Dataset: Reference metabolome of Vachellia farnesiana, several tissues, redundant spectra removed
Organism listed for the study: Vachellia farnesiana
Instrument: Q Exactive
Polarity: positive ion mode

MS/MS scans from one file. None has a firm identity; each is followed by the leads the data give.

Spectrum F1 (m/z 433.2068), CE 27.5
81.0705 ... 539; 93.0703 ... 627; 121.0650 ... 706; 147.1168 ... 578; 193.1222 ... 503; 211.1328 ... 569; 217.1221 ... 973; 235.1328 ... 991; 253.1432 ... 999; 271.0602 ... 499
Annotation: Neutral losses: C6H12O6 to 253.1432. Low-mass fragments fit 147.1168 C11H15+, 121.0650 C8H9O+, 93.0703 C7H9+.

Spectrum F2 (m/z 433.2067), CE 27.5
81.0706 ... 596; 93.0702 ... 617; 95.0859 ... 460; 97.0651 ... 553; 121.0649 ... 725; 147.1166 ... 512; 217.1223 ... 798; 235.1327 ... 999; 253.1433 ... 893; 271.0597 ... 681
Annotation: Neutral losses: C6H12O6 to 253.1433. Low-mass fragments fit 147.1166 C11H15+, 121.0649 C8H9O+, 97.0651 C6H9O+, 95.0859 C7H11+, 93.0702 C7H9+.

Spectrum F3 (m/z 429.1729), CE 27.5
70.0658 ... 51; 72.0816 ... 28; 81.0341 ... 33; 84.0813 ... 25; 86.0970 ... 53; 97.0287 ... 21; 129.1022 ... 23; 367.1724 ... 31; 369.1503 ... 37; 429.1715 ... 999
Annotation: Low-mass fragments fit 129.1022 C6H13N2O+, 97.0287 C5H5O2+, 86.0970 C5H12N+, 84.0813 C5H10N+. Commonly read as 86.0970 (leucine or isoleucine immonium), 84.0813 (lysine or pipecolate immonium), though other structures fit.

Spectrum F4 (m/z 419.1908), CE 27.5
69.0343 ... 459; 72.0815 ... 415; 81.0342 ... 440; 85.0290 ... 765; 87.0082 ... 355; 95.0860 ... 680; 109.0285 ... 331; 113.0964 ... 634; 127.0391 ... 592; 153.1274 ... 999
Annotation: Neutral losses: C12H20O10 to 95.0860. Low-mass fragments fit 153.1274 C10H17O+, 127.0391 C6H7O3+, 113.0964 C7H13O+, 109.0285 C6H5O2+, 95.0860 C7H11+, 87.0082 C3H3O3+.

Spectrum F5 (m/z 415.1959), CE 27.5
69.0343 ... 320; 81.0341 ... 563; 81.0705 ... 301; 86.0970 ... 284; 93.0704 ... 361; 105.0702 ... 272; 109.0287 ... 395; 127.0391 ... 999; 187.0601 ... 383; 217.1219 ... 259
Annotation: Low-mass fragments fit 127.0391 C6H7O3+, 109.0287 C6H5O2+, 105.0702 C8H9+, 93.0704 C7H9+, 86.0970 C5H12N+. Commonly read as 86.0970 (leucine or isoleucine immonium), though other structures fit.

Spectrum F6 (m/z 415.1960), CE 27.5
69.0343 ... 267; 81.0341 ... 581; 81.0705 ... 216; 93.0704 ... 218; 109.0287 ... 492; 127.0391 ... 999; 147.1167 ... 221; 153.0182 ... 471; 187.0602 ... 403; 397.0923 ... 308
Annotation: Low-mass fragments fit 147.1167 C11H15+, 127.0391 C6H7O3+, 109.0287 C6H5O2+, 93.0704 C7H9+.

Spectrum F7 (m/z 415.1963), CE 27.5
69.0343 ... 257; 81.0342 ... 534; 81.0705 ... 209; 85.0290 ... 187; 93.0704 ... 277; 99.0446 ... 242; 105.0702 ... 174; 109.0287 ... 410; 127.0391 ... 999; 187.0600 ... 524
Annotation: Low-mass fragments fit 127.0391 C6H7O3+, 109.0287 C6H5O2+, 105.0702 C8H9+, 99.0446 C5H7O2+, 93.0704 C7H9+.

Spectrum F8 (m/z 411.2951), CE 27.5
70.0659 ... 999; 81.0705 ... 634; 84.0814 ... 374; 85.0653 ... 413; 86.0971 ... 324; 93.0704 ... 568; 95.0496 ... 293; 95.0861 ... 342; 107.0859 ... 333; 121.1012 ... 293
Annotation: Low-mass fragments fit 121.1012 C9H13+, 107.0859 C8H11+, 95.0861 C7H11+, 95.0496 C6H7O+, 93.0704 C7H9+, 85.0653 C5H9O+.

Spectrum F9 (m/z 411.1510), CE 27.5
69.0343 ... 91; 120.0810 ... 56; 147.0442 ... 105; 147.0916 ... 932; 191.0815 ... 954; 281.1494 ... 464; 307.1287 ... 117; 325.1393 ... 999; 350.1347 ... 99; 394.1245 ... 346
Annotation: Neutral losses: NH3 to 394.1245. Formula candidates: C17H23N4O8+ (86% of fragment height); C23H21F2N2O3+ (79% of fragment height). Assuming C17H23N4O8+: peaks explained: 394.1245 C17H20N3O8+, 350.1347 C16H20N3O6+, 325.1393 C15H21N2O6+, 307.1287 C15H19N2O5+, 281.1494 C14H21N2O4+, 191.0815 C10H11N2O2+, 147.0916 C9H11N2+, 147.0442 C9H7O2+, 120.0810 C8H10N+, 69.0343 C4H5O+.

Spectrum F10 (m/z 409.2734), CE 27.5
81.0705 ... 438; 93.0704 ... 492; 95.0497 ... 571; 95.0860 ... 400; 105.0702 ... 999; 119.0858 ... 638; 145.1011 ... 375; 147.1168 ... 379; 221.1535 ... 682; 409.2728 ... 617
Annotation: C27H37O3+; most likely C27H36O3 as [M+H]+. No structure assigned. Likely class: Prenol lipids.
Possible structures for C27H36O3 [M+H]+ (probability): Apo-10'-violaxanthal, CC(C=CC=O)=CC=CC=C(C)C=CC=C(C)C=CC12OC1(C)CC(O)CC2(C)C, p=23%; CC(C=CC=O)=CC=CC=C(C)C=CC=C(C)C1C=C2C(C)(C)CC(O)CC2(C)O1 (in silico), p=5%; CC(=O)CCCC(C)(C)C(=O)C=CC(C)=CC=CC(C)=CC=CC=C(C)C=CC=O, p=3%; other, p=69%
Peaks: 81.0705: C6H9+; 93.0704: C7H9+; 95.0497: C6H7O+; 95.0860: C7H11+; 105.0702: C8H9+; 119.0858: C9H11+; 145.1011: C11H13+; 147.1168: C11H15+; 221.1535: C14H21O2+; 409.2728: C27H37O3+ (precursor)

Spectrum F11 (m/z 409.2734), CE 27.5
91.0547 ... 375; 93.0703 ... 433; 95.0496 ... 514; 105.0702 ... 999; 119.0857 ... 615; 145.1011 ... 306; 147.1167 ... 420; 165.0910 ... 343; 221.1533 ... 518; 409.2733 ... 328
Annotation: C27H37O3+; most likely C27H36O3 as [M+H]+. No structure assigned.
Possible structures for C27H36O3 [M+H]+ (probability): Apo-10'-violaxanthal, CC(C=CC=O)=CC=CC=C(C)C=CC=C(C)C=CC12OC1(C)CC(O)CC2(C)C, p=23%; CC(C=CC=O)=CC=CC=C(C)C=CC=C(C)C1C=C2C(C)(C)CC(O)CC2(C)O1 (in silico), p=5%; CC(=O)CCCC(C)(C)C(=O)C=CC(C)=CC=CC(C)=CC=CC=C(C)C=CC=O, p=3%; other, p=69%
Peaks: 91.0547: C7H7+; 93.0703: C7H9+; 95.0496: C6H7O+; 105.0702: C8H9+; 119.0857: C9H11+; 145.1011: C11H13+; 147.1167: C11H15+; 165.0910: C10H13O2+; 221.1533: C14H21O2+; 409.2733: C27H37O3+ (precursor)

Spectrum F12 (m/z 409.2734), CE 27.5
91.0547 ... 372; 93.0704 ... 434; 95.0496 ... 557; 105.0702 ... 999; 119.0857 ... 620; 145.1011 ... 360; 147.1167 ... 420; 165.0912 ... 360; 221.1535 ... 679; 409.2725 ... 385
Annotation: C27H37O3+; most likely C27H36O3 as [M+H]+. No structure assigned.
Possible structures for C27H36O3 [M+H]+ (probability): Apo-10'-violaxanthal, CC(C=CC=O)=CC=CC=C(C)C=CC=C(C)C=CC12OC1(C)CC(O)CC2(C)C, p=23%; CC(C=CC=O)=CC=CC=C(C)C=CC=C(C)C1C=C2C(C)(C)CC(O)CC2(C)O1 (in silico), p=5%; CC(=O)CCCC(C)(C)C(=O)C=CC(C)=CC=CC(C)=CC=CC=C(C)C=CC=O, p=3%; other, p=69%
Peaks: 91.0547: C7H7+; 93.0704: C7H9+; 95.0496: C6H7O+; 105.0702: C8H9+; 119.0857: C9H11+; 145.1011: C11H13+; 147.1167: C11H15+; 165.0912: C10H13O2+; 221.1535: C14H21O2+; 409.2725: C27H37O3+ (precursor)

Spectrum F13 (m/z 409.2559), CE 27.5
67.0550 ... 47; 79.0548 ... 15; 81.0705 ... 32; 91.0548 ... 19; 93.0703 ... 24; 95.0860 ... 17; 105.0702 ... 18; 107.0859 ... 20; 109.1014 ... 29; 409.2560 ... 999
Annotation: Low-mass fragments fit 109.1014 C8H13+, 107.0859 C8H11+, 105.0702 C8H9+, 95.0860 C7H11+, 93.0703 C7H9+, 91.0548 C7H7+. Commonly read as 91.0548 (benzyl or tropylium), though other structures fit.

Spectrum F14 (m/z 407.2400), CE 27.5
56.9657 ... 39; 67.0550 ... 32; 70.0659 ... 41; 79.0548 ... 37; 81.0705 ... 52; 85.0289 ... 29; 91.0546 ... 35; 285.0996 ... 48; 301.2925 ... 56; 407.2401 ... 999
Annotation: Low-mass fragments fit 91.0546 C7H7+, 85.0289 C4H5O2+, 79.0548 C6H7+. Commonly read as 91.0546 (benzyl or tropylium), though other structures fit.

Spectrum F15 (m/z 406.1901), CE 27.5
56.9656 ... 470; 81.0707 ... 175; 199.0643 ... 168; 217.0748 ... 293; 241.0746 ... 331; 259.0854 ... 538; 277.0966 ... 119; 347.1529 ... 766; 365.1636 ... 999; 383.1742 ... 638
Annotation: Reads as metal adduct ion.

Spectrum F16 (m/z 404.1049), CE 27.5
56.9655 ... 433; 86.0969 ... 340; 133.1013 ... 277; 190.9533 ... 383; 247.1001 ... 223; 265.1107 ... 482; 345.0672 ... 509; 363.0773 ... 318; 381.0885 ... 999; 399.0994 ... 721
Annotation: Low-mass fragments fit 133.1013 C10H13+, 86.0969 C5H12N+. Commonly read as 86.0969 (leucine or isoleucine immonium), though other structures fit.

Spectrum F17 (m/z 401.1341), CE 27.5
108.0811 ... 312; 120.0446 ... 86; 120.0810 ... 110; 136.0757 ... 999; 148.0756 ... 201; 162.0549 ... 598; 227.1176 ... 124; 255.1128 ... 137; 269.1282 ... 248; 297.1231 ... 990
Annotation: Best ion formula, uncertain: C20H21N2O7+.
Peaks: 108.0811: C7H10N+; 120.0446: C7H6NO+; 120.0810: C8H10N+; 136.0757: C8H10NO+; 148.0756: C9H10NO+; 162.0549: C9H8NO2+; 227.1176: C14H15N2O+; 255.1128: C15H15N2O2+; 269.1282: C16H17N2O2+; 297.1231: C17H17N2O3+

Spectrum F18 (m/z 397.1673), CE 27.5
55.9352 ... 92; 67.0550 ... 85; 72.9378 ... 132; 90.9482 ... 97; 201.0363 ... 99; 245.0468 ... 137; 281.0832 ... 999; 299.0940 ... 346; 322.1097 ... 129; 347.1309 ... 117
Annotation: Formula candidates: C22H26N2O3P+ (49% of fragment height).

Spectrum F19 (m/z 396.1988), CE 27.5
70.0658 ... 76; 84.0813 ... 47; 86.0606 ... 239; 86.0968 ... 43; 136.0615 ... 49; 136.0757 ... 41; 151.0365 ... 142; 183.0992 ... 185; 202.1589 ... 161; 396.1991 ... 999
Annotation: Low-mass fragments fit 136.0757 C8H10NO+, 136.0615 C5H6N5+, 86.0968 C5H12N+, 86.0606 C4H8NO+, 84.0813 C5H10N+. Commonly read as 136.0757 (tyrosine immonium), 136.0615 (protonated adenine), 86.0968 (leucine or isoleucine immonium), though other structures fit. Formula candidates: C16H26N7O5+ (80% of fragment height).

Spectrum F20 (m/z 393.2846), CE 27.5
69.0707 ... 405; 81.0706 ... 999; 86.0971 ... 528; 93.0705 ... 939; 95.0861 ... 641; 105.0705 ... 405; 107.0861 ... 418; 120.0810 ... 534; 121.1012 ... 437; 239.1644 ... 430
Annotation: Low-mass fragments fit 121.1012 C9H13+, 120.0810 C8H10N+, 107.0861 C8H11+, 105.0705 C8H9+, 95.0861 C7H11+, 93.0705 C7H9+. Commonly read as 120.0810 (phenylalanine immonium), though other structures fit.

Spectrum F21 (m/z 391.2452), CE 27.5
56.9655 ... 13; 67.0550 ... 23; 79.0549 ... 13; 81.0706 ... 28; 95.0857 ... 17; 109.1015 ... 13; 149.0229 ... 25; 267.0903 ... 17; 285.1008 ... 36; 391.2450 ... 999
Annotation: Best ion formula, uncertain: C21H36NaO5+. This spectrum alone may not be enough to confirm it.
Peaks: 67.0550: C5H7+; 79.0549: C6H7+; 81.0706: C6H9+; 95.0857: C7H11+; 109.1015: C8H13+; 149.0229: C8H5O3+; 391.2450: C21H36NaO5+ (precursor)

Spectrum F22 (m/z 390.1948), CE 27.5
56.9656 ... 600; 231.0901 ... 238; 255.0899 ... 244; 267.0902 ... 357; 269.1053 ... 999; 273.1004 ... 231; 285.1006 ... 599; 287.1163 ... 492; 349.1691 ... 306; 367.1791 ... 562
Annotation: Reads as metal adduct ion.

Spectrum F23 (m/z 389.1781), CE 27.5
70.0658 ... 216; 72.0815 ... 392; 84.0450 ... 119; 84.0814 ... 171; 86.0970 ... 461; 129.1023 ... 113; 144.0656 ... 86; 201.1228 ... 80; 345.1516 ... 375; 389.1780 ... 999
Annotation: Low-mass fragments fit 144.0656 C6H10NO3+, 129.1023 C6H13N2O+, 86.0970 C5H12N+, 84.0814 C5H10N+. Commonly read as 86.0970 (leucine or isoleucine immonium), 84.0814 (lysine or pipecolate immonium), though other structures fit.

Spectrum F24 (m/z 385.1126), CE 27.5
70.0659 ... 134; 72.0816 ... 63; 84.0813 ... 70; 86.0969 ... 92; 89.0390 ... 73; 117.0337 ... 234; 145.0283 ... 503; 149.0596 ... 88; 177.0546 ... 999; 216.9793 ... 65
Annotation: Low-mass fragments fit 89.0390 C7H5+, 86.0969 C5H12N+, 84.0813 C5H10N+.

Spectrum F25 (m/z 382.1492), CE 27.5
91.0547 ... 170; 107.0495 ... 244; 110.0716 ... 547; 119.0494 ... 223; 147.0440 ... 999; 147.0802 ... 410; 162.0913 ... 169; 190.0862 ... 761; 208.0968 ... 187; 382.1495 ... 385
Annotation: Best ion formula, uncertain: C18H24NO8+.
Peaks: 91.0547: C7H7+; 107.0495: C7H7O+; 119.0494: C8H7O+; 147.0440: C9H7O2+; 147.0802: C10H11O+; 162.0913: C10H12NO+; 190.0862: C11H12NO2+; 208.0968: C11H14NO3+; 382.1495: C18H24NO8+ (precursor)

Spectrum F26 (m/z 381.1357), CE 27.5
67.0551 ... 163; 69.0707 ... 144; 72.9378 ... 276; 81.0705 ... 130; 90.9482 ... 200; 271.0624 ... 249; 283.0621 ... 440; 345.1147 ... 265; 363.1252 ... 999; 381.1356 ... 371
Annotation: Likely iron adduct ion: FeC18H29O5+.

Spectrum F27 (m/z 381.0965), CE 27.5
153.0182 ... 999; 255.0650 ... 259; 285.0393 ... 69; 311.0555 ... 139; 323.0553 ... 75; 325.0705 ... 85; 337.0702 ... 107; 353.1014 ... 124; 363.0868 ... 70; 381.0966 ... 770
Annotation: C21H17O7+; most likely C21H16O7 as [M+H]+. No structure assigned.
Peaks: 153.0182: C7H5O4+; 255.0650: C15H11O4+; 285.0393: C15H9O6+ (C6H8O lost); 311.0555: C17H11O6+ (C4H6O lost); 323.0553: C18H11O6+ (C3H6O lost); 325.0705: C18H13O6+ (C3H4O lost); 337.0702: C19H13O6+ (C2H4O lost); 353.1014: C20H17O6+ (CO lost); 363.0868: C21H15O6+ (H2O lost); 381.0966: C21H17O7+ (precursor)

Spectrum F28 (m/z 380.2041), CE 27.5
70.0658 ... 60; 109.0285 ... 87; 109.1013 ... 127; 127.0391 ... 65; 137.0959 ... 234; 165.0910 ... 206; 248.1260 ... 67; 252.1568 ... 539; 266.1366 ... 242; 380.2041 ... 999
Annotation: Best ion formula, uncertain: C18H31NNaO6+.
Peaks: 70.0658: C4H8N+; 109.0285: C6H5O2+; 109.1013: C8H13+; 127.0391: C6H7O3+; 137.0959: C9H13O+; 165.0910: C10H13O2+; 248.1260: C12H19NNaO3+; 252.1568: C12H23NNaO3+; 266.1366: C12H21NNaO4+; 380.2041: C18H31NNaO6+ (precursor)

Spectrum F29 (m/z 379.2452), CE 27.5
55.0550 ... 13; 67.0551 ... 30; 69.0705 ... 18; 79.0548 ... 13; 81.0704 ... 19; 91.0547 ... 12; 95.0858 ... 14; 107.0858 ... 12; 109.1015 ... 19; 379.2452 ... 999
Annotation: Best ion formula, uncertain: C20H36NaO5+.
Possible structures for C20H36O5 [M+Na]+ (probability): PGF1alpha (LMFA03010137), CCCCCC(O)C=CC1C(O)CC(O)C1CCCCCCC(=O)O, p=10%; 13,14-dihydro Prostaglandin E1, CCCCCC(O)CCC1C(O)CC(=O)C1CCCCCCC(=O)O, p=4%; other, p=86%
Peaks: 55.0550: C4H7+; 67.0551: C5H7+; 69.0705: C5H9+; 79.0548: C6H7+; 81.0704: C6H9+; 91.0547: C7H7+; 95.0858: C7H11+; 107.0858: C8H11+; 109.1015: C8H13+; 379.2452: C20H36NaO5+ (precursor)

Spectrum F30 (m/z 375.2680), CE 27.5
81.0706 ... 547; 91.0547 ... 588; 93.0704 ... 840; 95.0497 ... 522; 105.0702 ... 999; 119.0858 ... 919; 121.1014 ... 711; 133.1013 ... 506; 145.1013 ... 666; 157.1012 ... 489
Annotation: Best ion formula, uncertain: C27H35O+.
Possible structures (probability): 3-hydroxy-10'-apo-alpha-carotenal, CC(C=CC=O)=CC=CC=C(C)C=CC=C(C)C=CC1C(C)=CC(O)CC1(C)C as [M+H-H2O]+, p=13%; CC(C=CC=O)=CC=CC=C(C)C=CC=C(C)C=CC1C(C)=CC=CC1(C)C as [M+H]+ (in silico), p=9%; other, p=78%
Peaks: 81.0706: C6H9+; 91.0547: C7H7+; 93.0704: C7H9+; 95.0497: C6H7O+; 105.0702: C8H9+; 119.0858: C9H11+; 121.1014: C9H13+; 133.1013: C10H13+; 145.1013: C11H13+; 157.1012: C12H13+

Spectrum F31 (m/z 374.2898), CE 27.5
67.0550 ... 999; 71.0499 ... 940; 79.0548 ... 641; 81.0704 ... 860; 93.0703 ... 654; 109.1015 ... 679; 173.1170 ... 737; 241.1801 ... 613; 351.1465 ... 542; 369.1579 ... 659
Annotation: C20H40NO5+; most likely C20H36O5 as [M+NH4]+. No structure assigned.
Peaks: 67.0550: C5H7+; 71.0499: C4H7O+; 79.0548: C6H7+; 81.0704: C6H9+; 93.0703: C7H9+; 109.1015: C8H13+; 173.1170: C9H17O3+; 241.1801: C14H25O3+

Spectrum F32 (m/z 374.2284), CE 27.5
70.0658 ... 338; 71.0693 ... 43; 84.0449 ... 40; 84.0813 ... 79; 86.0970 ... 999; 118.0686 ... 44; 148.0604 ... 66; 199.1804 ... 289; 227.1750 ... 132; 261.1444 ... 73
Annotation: Tentatively Ile-Ile-Glu, CCC(C)C(N)C(=O)NC(C(=O)NC(CCC(=O)O)C(=O)O)C(C)CC or a related isomer (C17H31N3O6, [M+H]+).
Possible structures for C17H31N3O6 [M+H]+ (probability): Ile-Ile-Glu, CCC(C)C(N)C(=O)NC(C(=O)NC(CCC(=O)O)C(=O)O)C(C)CC, p=16%; Leu-Leu-Glu, CC(C)CC(N)C(=O)NC(CC(C)C)C(=O)NC(CCC(=O)O)C(=O)O, p=10%; Ile-Leu-Glu, CCC(C)C(N)C(=O)NC(CC(C)C)C(=O)NC(CCC(=O)O)C(=O)O, p=7%; Leu-Ile-Glu, CCC(C)C(NC(=O)C(N)CC(C)C)C(=O)NC(CCC(=O)O)C(=O)O, p=5%; other, p=62%
Peaks: 70.0658: C4H8N+; 84.0449: C4H6NO+; 84.0813: C5H10N+; 86.0970: C5H12N+; 148.0604: C5H10NO4+; 199.1804: C11H23N2O+; 227.1750: C12H23N2O2+; 261.1444: C11H21N2O5+

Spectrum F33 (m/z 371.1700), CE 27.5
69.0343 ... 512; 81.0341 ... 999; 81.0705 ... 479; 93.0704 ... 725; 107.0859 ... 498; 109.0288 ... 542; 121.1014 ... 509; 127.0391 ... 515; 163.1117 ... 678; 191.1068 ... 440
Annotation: Neutral losses: C6H12O6 to 191.1068. Low-mass fragments fit 163.1117 C11H15O+, 127.0391 C6H7O3+, 121.1014 C9H13+, 109.0288 C6H5O2+, 107.0859 C8H11+, 93.0704 C7H9+.

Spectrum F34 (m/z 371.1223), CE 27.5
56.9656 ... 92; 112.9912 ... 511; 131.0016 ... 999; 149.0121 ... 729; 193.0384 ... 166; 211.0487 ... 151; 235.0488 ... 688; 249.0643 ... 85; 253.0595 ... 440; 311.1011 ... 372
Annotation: Likely calcium adduct ion: CaC12H27O10+.
